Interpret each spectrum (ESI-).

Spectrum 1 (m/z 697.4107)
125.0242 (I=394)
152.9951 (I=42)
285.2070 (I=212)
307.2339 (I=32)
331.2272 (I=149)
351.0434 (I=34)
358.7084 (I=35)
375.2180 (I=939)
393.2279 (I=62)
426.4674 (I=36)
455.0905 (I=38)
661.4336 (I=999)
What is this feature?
Precursor loses HCl to 661.4336. By mass alone: 125.0242 C6H5O3-. Energy setting: 27.5.

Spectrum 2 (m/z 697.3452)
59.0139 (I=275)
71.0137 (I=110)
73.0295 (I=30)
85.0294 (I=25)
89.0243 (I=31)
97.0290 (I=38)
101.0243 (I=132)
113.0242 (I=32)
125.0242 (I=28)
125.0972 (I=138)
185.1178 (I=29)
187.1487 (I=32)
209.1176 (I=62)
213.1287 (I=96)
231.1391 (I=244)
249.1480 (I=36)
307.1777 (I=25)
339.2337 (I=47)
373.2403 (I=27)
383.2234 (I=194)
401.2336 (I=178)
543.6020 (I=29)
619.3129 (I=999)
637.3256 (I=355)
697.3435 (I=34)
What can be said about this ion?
Best ion formula, uncertain: C35H53O14-. Estimated probability 0.63. Energy setting: 27.5.
Peak assignments: 697.3435 = C35H53O14- (precursor); 619.3129 = C33H47O11-; 401.2336 = C24H33O5-; 383.2234 = C24H31O4-; 339.2337 = C23H31O2-; 231.1391 = C15H19O2-; 213.1287 = C15H17O-; 209.1176 = C12H17O3-; 125.0972 = C8H13O-; 101.0243 = C4H5O3-; 71.0137 = C3H3O2-; 59.0139 = C2H3O2-

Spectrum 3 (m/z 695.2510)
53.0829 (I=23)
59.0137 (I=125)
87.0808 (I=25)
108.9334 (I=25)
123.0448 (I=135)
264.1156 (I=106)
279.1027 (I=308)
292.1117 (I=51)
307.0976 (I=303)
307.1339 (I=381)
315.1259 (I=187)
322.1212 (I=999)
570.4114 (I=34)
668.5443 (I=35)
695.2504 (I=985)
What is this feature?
By mass alone: 123.0448 C7H7O2-, 59.0137 C2H3O2-. Tentative formulas, best first: C28H43N2O18- (80% of fragment height). Energy setting: 27.5.

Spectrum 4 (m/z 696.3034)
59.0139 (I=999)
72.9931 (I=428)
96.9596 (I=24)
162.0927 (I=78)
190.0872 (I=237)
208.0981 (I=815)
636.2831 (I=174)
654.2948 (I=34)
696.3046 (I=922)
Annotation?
Precursor loses C2H4O2 to 636.2831. Tentative formulas, best first: C37H46NO12- (85% of fragment height); C38H50NO7S2- (89% of fragment height). If right, neutral C37H47NO12, [M-H]-. If C37H46NO12-: main product ions: 636.2831 C35H42NO10-, 208.0981 C11H14NO3-, 190.0872 C11H12NO2-, 162.0927 C10H12NO-, 72.9931 C2HO3-, 59.0139 C2H3O2-. Energy setting: 27.5.

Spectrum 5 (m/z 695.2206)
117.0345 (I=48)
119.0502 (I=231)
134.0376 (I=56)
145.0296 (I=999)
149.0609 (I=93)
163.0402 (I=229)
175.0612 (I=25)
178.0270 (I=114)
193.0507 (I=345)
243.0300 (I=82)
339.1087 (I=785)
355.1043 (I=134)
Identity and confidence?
Tentative formulas, best first: C32H39O17- (96% of fragment height). If right, neutral C32H40O17, [M-H]-. If C32H39O17-: main product ions: 355.1043 C16H19O9-, 339.1087 C16H19O8-, 243.0300 C13H7O5-, 193.0507 C10H9O4-, 163.0402 C9H7O3-, 149.0609 C9H9O2-, 145.0296 C9H5O2-, 119.0502 C8H7O-, 117.0345 C8H5O-. Energy setting: 27.5.

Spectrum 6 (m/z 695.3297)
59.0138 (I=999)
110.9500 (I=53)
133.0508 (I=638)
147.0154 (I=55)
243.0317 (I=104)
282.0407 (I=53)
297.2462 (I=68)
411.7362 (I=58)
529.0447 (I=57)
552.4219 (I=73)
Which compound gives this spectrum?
By mass alone: 133.0508 C5H9O4-, 59.0138 C2H3O2-. Tentative formulas, best first: C36H47N4O10- (68% of fragment height). Energy setting: 27.5.

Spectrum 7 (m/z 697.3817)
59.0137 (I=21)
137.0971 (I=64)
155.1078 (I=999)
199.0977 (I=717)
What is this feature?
Tentative formulas, best first: C36H57O13- (88% of fragment height); C37H53N4O9- (88% of fragment height). If C36H57O13-: fragments: 199.0977 C10H15O4-, 155.1078 C9H15O2-, 137.0971 C9H13O-. Energy setting: 27.5.

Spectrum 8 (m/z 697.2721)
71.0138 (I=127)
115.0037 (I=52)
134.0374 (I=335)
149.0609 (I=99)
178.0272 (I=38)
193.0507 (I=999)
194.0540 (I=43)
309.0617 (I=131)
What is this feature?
Tentative formulas, best first: C33H45O16- (88% of fragment height). If right, neutral C33H46O16, [M-H]-. If C33H45O16-: fragments: 309.0617 C14H13O8-, 193.0507 C10H9O4-, 149.0609 C9H9O2-, 115.0037 C4H3O4-, 71.0138 C3H3O2-. Energy setting: 27.5.

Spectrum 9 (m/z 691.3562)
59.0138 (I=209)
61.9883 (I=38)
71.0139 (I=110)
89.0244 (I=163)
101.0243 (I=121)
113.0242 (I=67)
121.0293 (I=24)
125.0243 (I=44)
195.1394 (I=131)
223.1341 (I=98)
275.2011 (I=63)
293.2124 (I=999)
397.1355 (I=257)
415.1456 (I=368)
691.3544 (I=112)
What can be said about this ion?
Best ion formula, uncertain: C33H55O15-. Estimated probability 0.80. Energy setting: 27.5.
Peak assignments: 691.3544 = C33H55O15- (precursor); 415.1456 = C15H27O13-; 397.1355 = C15H25O12-; 293.2124 = C18H29O3-; 275.2011 = C18H27O2-; 223.1341 = C13H19O3-; 195.1394 = C12H19O2-; 125.0243 = C6H5O3-; 113.0242 = C5H5O3-; 101.0243 = C4H5O3-; 89.0244 = C3H5O3-; 71.0139 = C3H3O2-; 59.0138 = C2H3O2-

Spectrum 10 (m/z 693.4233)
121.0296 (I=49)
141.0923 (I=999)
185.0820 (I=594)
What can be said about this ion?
By mass alone: 141.0923 C8H13O2-. Tentative formulas, best first: C38H61O11- (83% of fragment height). Energy setting: 27.5.

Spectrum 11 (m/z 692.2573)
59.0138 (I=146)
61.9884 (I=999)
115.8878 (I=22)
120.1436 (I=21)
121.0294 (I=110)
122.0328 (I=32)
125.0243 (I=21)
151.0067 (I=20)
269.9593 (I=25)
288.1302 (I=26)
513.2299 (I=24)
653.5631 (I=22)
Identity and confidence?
By mass alone: 59.0138 C2H3O2-. Tentative formulas, best first: C33H42NO15- (72% of fragment height). Energy setting: 27.5.

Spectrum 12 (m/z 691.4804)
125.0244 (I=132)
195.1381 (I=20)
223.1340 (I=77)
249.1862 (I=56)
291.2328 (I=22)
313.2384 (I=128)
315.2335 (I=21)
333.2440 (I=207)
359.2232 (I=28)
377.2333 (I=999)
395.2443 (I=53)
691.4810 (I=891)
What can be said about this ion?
Tentative formulas, best first: C40H67O9- (90% of fragment height); C41H63N4O5- (88% of fragment height). If right, neutral C40H68O9, [M-H]-. If C40H67O9-: fragment formulas: 395.2443 C22H35O6-, 377.2333 C22H33O5-, 333.2440 C21H33O3-, 313.2384 C18H33O4-, 249.1862 C16H25O2-, 223.1340 C13H19O3-, 125.0244 C6H5O3-. Energy setting: 27.5.

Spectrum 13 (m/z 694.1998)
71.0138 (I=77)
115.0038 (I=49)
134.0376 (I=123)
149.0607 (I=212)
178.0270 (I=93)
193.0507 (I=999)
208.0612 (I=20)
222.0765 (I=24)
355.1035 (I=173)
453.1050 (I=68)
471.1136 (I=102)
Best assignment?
C31H36NO17-; most likely C31H37NO17 as [M-H]-. No structure assigned. Estimated probability 0.72. Energy setting: 27.5.
Peak assignments: 471.1136 = C20H23O13-; 453.1050 = C20H21O12-; 355.1035 = C16H19O9-; 193.0507 = C10H9O4-; 149.0607 = C9H9O2-; 134.0376 = C8H6O2-•; 115.0038 = C4H3O4-; 71.0138 = C3H3O2-

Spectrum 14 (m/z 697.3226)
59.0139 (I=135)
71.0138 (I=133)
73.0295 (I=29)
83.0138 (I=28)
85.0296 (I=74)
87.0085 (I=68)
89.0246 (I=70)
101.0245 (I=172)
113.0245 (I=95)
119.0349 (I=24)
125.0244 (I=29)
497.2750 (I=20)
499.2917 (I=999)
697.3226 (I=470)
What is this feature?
Tentative formulas, best first: C38H49O12- (89% of fragment height). If right, neutral C38H50O12, [M-H]-. If C38H49O12-: fragment formulas: 499.2917 C26H43O9-, 113.0245 C5H5O3-, 101.0245 C4H5O3-, 89.0246 C3H5O3-, 87.0085 C3H3O3-, 85.0296 C4H5O2-, 71.0138 C3H3O2-, 59.0139 C2H3O2-. Energy setting: 27.5.

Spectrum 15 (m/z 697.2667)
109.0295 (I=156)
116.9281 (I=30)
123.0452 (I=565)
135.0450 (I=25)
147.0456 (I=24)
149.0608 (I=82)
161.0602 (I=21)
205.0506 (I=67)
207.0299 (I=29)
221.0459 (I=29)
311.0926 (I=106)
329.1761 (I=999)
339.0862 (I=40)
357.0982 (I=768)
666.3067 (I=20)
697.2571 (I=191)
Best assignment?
By mass alone: 123.0452 C7H7O2-, 109.0295 C6H5O2-. Tentative formulas, best first: C40H41O11- (80% of fragment height); C28H45N2O18- (82% of fragment height). Energy setting: 27.5.

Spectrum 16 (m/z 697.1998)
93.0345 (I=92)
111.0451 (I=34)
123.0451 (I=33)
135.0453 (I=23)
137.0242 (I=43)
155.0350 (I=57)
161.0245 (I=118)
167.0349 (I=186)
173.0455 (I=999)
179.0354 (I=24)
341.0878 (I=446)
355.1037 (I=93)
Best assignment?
Tentative formulas, best first: C31H37O18- (100% of fragment height). If right, neutral C31H38O18, [M-H]-. If C31H37O18-: assigned ions: 355.1037 C16H19O9-, 341.0878 C15H17O9-, 173.0455 C7H9O5-, 167.0349 C8H7O4-, 161.0245 C9H5O3-, 155.0350 C7H7O4-, 137.0242 C7H5O3-, 93.0345 C6H5O-. Energy setting: 27.5.

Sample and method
Species named by the depositors: Taxus wallichiana var. chinensis
MS platform: Q Exactive
Dataset: Reference metabolome of Taxus wallichiana var. chinensis, several tissues, redundant spectra removed
